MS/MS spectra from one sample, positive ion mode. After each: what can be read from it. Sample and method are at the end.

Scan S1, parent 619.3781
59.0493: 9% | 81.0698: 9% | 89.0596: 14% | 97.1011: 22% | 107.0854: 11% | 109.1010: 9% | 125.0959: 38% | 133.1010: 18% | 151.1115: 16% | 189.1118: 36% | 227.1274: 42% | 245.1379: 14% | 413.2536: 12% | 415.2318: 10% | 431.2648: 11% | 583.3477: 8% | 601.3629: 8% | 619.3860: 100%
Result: Low-mass fragments fit 151.1115 C10H15O+, 133.1010 C10H13+, 125.0959 C8H13O+, 109.1010 C8H13+, 107.0854 C8H11+, 97.1011 C7H13+, 89.0596 C4H9O2+, 81.0698 C6H9+, 59.0493 C3H7O+. Commonly read as 89.0596 (polyethylene glycol unit), though other structures fit. No formula scored well. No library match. Observed at 329 s.

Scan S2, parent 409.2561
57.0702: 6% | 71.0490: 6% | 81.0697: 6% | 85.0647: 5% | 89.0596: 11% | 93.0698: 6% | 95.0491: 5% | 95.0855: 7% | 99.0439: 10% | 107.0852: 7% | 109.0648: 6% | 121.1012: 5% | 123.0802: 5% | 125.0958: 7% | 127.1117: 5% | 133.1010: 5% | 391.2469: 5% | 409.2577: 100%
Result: Low-mass fragments fit 133.1010 C10H13+, 127.1117 C8H15O+, 125.0958 C8H13O+, 123.0802 C8H11O+, 121.1012 C9H13+, 109.0648 C7H9O+, 107.0852 C8H11+, 99.0439 C5H7O2+, 95.0855 C7H11+, 95.0491 C6H7O+, 93.0698 C7H9+, 89.0596 C4H9O2+, 85.0647 C5H9O+, 81.0697 C6H9+, 71.0490 C4H7O+, 57.0702 C4H9+. Commonly read as 89.0596 (polyethylene glycol unit), though other structures fit. No formula scored well. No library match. Observed at 330 s.

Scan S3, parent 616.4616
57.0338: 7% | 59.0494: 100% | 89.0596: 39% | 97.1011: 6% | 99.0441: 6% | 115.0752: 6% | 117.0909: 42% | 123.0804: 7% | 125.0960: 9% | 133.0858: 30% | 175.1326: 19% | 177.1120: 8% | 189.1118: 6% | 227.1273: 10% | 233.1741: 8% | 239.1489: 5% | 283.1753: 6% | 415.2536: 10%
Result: Best ion formula, uncertain: C30H66NO11+. Another ion of the same compound would help confirm this. Observed at 330 s.
Assigned peaks: 415.2536 C18H39O10+; 283.1753 C12H27O7+; 239.1489 C10H23O6+; 233.1741 C12H25O4+; 227.1273 C12H19O4+; 189.1118 C9H17O4+; 177.1120 C8H17O4+; 175.1326 C9H19O3+; 133.0858 C6H13O3+; 125.0960 C8H13O+; 123.0804 C8H11O+; 117.0909 C6H13O2+; 115.0752 C6H11O2+; 99.0441 C5H7O2+; 97.1011 C7H13+; 89.0596 C4H9O2+; 59.0494 C3H7O+; 57.0338 C3H5O+

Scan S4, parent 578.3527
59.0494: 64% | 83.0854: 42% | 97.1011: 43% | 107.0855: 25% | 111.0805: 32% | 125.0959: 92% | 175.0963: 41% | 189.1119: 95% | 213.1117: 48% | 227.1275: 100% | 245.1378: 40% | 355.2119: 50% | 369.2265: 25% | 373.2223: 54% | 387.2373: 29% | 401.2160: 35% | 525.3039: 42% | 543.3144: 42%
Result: Best ion formula, uncertain: C28H52NO11+. Observed at 331 s.
Assigned peaks: 543.3144 C28H47O10+ (H2O + NH3 lost); 525.3039 C28H45O9+ (2 H2O + NH3 lost); 401.2160 C20H33O8+ (C8H19NO3 lost); 387.2373 C20H35O7+ (C8H17NO4 lost); 373.2223 C19H33O7+; 369.2265 C20H33O6+; 355.2119 C19H31O6+; 245.1378 C12H21O5+; 227.1275 C12H19O4+; 213.1117 C11H17O4+; 189.1119 C9H17O4+; 175.0963 C8H15O4+; 125.0959 C8H13O+; 111.0805 C7H11O+; 107.0855 C8H11+; 97.1011 C7H13+; 83.0854 C6H11+; 59.0494 C3H7O+

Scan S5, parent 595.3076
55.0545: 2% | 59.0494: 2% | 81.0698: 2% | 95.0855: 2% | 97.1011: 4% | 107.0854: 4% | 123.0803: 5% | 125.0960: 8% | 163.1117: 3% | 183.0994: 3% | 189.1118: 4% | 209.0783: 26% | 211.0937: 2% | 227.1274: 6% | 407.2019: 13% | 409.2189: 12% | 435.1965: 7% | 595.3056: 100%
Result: Best ion formula, uncertain: C29H48NaO11+. Observed at 332 s.
Assigned peaks: 595.3056 precursor; 409.2189 C20H34NaO7+ (C9H14O4 lost); 227.1274 C12H19O4+; 211.0937 C9H16NaO4+; 209.0783 C9H14NaO4+; 189.1118 C9H17O4+; 183.0994 C8H16NaO3+; 163.1117 C11H15O+; 125.0960 C8H13O+; 123.0803 C8H11O+; 107.0854 C8H11+; 97.1011 C7H13+; 95.0855 C7H11+; 81.0698 C6H9+; 59.0494 C3H7O+; 55.0545 C4H7+

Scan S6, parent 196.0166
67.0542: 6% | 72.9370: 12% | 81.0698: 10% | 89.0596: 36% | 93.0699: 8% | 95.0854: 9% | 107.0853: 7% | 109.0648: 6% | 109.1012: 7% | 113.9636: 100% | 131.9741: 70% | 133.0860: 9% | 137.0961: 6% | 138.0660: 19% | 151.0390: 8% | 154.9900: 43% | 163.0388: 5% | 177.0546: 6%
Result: Probably not a sample metabolite as such: iron adduct ion, FeC6H10N3O+. Observed at 332 s.

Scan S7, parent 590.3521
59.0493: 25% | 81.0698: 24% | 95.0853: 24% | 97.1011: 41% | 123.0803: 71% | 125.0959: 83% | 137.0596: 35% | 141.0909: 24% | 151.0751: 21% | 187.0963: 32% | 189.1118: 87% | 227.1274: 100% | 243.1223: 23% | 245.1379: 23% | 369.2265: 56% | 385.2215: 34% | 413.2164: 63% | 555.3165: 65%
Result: Best ion formula, uncertain: C29H52NO11+. Observed at 332 s.
Assigned peaks: 555.3165 C29H47O10+ (H2O + NH3 lost); 413.2164 C21H33O8+ (C8H19NO3 lost); 385.2215 C20H33O7+; 369.2265 C20H33O6+; 245.1379 C12H21O5+; 243.1223 C12H19O5+; 227.1274 C12H19O4+; 189.1118 C9H17O4+; 187.0963 C9H15O4+; 151.0751 C9H11O2+; 141.0909 C8H13O2+; 137.0596 C8H9O2+; 125.0959 C8H13O+; 123.0803 C8H11O+; 97.1011 C7H13+; 95.0853 C7H11+; 81.0698 C6H9+; 59.0493 C3H7O+

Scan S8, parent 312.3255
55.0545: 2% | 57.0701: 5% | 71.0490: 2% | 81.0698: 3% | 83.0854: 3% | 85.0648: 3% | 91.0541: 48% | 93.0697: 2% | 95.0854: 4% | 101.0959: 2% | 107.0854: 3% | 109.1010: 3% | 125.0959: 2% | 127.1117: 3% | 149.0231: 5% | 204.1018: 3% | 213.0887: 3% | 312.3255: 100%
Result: Best ion formula, uncertain: C20H42NO+. A better scan would help confirm this. Observed at 333 s.

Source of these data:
Source given for the study: built environment
MS platform: Q Exactive
Preparation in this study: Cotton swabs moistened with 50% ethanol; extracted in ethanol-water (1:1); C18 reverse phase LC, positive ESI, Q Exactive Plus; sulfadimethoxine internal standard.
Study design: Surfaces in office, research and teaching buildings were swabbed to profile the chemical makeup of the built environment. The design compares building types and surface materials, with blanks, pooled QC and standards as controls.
Sample: setting: research building; surface location: floor_Lab; method: C18 positive ESI Q Exactive Plus; material: linoleum surface swab; extract: 50% ethanol
Study: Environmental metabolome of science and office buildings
Keywords: built environment
